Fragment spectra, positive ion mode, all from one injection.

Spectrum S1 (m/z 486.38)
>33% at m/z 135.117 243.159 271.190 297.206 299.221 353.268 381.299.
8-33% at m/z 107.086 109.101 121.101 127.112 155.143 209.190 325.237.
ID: Low-mass fragments fit 155.143 C10H19O+, 135.117 C10H15+, 127.112 C8H15O+, 121.101 C9H13+, 109.101 C8H13+, 107.086 C8H11+. It comes off at 7.9 min.

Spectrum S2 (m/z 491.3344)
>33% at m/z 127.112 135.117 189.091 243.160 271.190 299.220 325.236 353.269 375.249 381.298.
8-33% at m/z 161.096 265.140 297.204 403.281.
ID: Low-mass fragments fit 135.117 C10H15+, 127.112 C8H15O+. It comes off at 7.9 min.

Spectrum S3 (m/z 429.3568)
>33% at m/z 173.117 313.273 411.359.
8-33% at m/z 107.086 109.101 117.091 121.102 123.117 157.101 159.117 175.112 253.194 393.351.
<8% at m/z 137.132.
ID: Low-mass fragments fit 173.117 C9H17O3+, 159.117 C12H15+, 157.101 C12H13+, 137.132 C10H17+, 123.117 C9H15+, 121.102 C9H13+, 117.091 C6H13O2+, 109.101 C8H13+, 107.086 C8H11+. It comes off at 7.9 min.

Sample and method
Listed for the study as a whole: Homo sapiens, Felis catus
Mass spectrometer: qExactive
Extract: 70% methanol swab extract
Method: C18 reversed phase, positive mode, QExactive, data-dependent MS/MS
Dataset: Fermentation Festival Samples GNPS
Repository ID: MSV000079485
